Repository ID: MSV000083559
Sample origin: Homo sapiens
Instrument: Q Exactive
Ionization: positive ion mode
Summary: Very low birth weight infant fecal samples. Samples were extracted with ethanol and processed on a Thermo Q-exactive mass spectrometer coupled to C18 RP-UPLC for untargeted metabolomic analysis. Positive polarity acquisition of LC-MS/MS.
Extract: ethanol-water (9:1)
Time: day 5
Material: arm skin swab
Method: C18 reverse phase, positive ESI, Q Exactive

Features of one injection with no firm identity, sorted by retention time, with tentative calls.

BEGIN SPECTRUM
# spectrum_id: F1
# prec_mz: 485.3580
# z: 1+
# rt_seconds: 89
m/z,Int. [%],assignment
84.0809,3,
102.0914,100,C5H12NO+
103.0946,5,
123.1168,9,C9H15+
128.1070,5,C7H14NO+
184.1696,5,C11H22NO+ (piece *C1CC(C)(C)N(CCO)C(C)(C)C1)
302.1955,9,C15H28NO5+ (piece *OC(=O)CCC(=O)OC1CC(C)(C)N(CCO)C(C)(C)C1)
485.3584,36,C26H49N2O6+ precursor
END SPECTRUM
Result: [M+H]+ of C26H48N2O6, probably CC1(C)CC(OC(=O)CCC(=O)OC2CC(C)(C)N(CCO)C(C)(C)C2)CC(C)(C)N1CCO. Class: Piperidines.
Candidates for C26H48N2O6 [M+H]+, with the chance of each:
  CC1(C)CC(OC(=O)CCC(=O)OC2CC(C)(C)N(CCO)C(C)(C)C2)CC(C)(C)N1CCO 0.72
  CCON1C(C)(C)CC(OC(=O)CCC(=O)OC2CC(C)(C)N(OCC)C(C)(C)C2)CC1(C)C 0.04
  none of these 0.24

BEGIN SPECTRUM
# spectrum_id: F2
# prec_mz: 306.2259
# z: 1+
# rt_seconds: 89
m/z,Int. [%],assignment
83.0491,19,C5H7O+
95.0492,77,C6H7O+
99.0441,53,C5H7O2+
109.0648,30,C7H9O+
123.0803,24,
127.0390,20,C6H7O3+
153.0910,100,C9H13O2+
171.1018,26,
207.1384,27,C13H19O2+ loss of C2H13NO3
225.1481,57,C13H21O3+ loss of C2H11NO2
243.1591,27,C13H23O4+ loss of C2H9NO
253.1066,34,
253.1430,29,
271.1168,24,
END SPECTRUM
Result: Ion formula probably C15H32NO5+.

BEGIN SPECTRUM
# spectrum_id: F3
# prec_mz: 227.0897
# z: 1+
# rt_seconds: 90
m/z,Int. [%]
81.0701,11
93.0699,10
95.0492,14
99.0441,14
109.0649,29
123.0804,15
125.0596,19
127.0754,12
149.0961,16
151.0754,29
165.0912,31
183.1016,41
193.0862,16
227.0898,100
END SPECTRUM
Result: Small ions: 93.0699 C7H9+, 81.0701 C6H9+.

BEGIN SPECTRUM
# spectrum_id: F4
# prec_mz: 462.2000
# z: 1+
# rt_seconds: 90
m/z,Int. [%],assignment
69.0338,14,C4H5O+
81.0338,13,C5H5O+
123.0441,42,C7H7O2+
129.0546,47,C6H9O3+
133.0648,61,C9H9O+
139.0390,100,C7H7O3+
147.0440,11,C9H7O2+
165.0546,19,C9H9O3+
167.0703,18,C9H11O3+
205.0858,13,C12H13O3+
223.0938,15,
235.0968,14,C13H15O4+
265.1068,14,C14H17O5+
291.0857,40,
END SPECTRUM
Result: Ion formula probably C20H32NO11+. This scan alone may not settle the call.

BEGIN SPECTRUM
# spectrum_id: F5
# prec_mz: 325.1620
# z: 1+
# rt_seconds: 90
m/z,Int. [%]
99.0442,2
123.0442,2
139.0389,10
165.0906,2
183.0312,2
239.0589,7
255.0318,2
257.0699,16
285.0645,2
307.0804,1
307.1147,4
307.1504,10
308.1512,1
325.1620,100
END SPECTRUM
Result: Ion formula probably C15H26NaO6+.

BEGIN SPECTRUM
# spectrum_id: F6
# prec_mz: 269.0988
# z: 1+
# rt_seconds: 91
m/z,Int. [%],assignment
95.0491,1,C6H7O+
95.0856,1,C7H11+
97.0648,1,C6H9O+
99.0441,2,C5H7O2+
101.0598,1,C5H9O2+
109.0651,1,C7H9O+
123.0803,1,
125.0597,1,C7H9O2+
135.0802,1,C9H11O+
191.1064,1,
233.1170,1,
251.0898,1,C11H16NaO5+ loss of H2O
251.1255,2,
269.0994,100,C11H18NaO6+ precursor
END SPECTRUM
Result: Ion formula probably C11H18NaO6+. Another ion of the same compound would help confirm this.

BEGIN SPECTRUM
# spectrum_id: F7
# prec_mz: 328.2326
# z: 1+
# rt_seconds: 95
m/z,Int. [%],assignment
89.0598,100,C4H9O2+
90.0630,4,
133.0859,74,C6H13O3+
134.0893,5,
139.0391,4,C7H7O3+
177.1122,23,C8H17O4+
195.1230,6,C8H19O5+
239.1491,4,
283.1747,100,C12H27O7+ loss of C2H7N
284.1785,15,
309.1660,5,
328.2321,7,C14H34NO7+ precursor
END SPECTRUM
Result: Tentatively CCOCCOCCOCCOCCOCCOCCO (C14H30O7, [M+NH4]+). Class: Organooxygen compounds.
Candidates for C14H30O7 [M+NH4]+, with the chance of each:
  CCOCCOCCOCCOCCOCCOCCO 0.62
  none of these 0.38

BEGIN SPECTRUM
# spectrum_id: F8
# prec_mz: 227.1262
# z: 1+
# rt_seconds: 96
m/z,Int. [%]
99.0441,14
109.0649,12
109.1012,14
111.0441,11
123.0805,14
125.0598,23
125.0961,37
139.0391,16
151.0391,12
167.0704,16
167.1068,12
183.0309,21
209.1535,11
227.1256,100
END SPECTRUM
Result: Small ions: 109.1012 C8H13+.
